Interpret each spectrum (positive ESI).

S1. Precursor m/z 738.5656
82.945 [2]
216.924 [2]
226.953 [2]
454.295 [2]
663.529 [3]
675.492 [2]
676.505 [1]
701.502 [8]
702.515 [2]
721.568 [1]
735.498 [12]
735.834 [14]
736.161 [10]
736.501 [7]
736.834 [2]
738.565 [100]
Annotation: Best ion formula, uncertain: C44H77NNaO6+. Another ion of the same compound would help confirm this. Retention time: 10.7 min.

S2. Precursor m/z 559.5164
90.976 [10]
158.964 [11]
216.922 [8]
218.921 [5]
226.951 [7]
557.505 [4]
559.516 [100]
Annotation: Ion formula C34H68N2NaO2+; adduct and structure open. Another ion of the same compound would help confirm this. Retention time: 11.2 min.

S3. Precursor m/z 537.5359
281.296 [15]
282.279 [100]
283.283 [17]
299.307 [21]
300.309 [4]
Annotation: [M+H]+ of C34H68N2O2; a weak lead is N-[2-(hexadecanoylamino)ethyl]hexadecanamide, CCCCCCCCCCCCCCCC(=O)NCCNC(=O)CCCCCCCCCCCCCCC or something close to it. Likely class: Fatty Acyls. Retention time: 11.3 min.
Peaks: 281.296: C18H37N2+; 282.279: C18H36NO+; 299.307: C18H39N2O+
Possible structures for C34H68N2O2 [M+H]+ (probability): N-[2-(hexadecanoylamino)ethyl]hexadecanamide, CCCCCCCCCCCCCCCC(=O)NCCNC(=O)CCCCCCCCCCCCCCC (68%); other (32%)

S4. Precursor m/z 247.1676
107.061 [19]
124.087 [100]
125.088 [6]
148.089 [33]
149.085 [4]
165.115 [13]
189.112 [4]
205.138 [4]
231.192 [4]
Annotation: Best ion formula, uncertain: C12H19N6+. Another ion of the same compound would help confirm this. Retention time: 12.1 min.
Peaks: 107.061: C6H7N2+; 124.087: C6H10N3+

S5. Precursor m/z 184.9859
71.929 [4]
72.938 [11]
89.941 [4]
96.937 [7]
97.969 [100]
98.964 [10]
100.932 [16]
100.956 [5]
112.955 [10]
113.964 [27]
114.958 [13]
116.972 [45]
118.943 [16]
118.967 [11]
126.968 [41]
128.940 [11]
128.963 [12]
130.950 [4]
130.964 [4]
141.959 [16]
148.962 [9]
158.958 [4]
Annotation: Reads as inorganic or metal-containing ion. Retention time: 12.3 min.

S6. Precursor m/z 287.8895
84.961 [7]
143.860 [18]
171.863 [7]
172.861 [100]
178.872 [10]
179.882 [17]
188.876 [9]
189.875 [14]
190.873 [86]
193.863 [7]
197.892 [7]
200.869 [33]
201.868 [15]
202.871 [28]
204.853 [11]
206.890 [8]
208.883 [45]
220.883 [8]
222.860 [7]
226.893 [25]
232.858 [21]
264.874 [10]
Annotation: Reads as inorganic or metal-containing ion. Retention time: 12.4 min.

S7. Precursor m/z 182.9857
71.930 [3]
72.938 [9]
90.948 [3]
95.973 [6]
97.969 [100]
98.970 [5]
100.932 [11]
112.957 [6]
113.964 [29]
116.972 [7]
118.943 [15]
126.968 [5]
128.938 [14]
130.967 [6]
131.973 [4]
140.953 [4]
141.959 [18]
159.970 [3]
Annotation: Reads as inorganic or metal-containing ion. Retention time: 12.4 min.

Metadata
Species: Homo sapiens
Instrument: maXis
Preparation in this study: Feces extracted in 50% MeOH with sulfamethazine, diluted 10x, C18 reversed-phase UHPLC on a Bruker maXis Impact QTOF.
Run details: extract: 50% methanol; treatment: no buffer; clinical group: HIV infection with opioid and methamphetamine addiction; material: feces; method: C18 RP-UHPLC, Bruker maXis Impact
Dataset: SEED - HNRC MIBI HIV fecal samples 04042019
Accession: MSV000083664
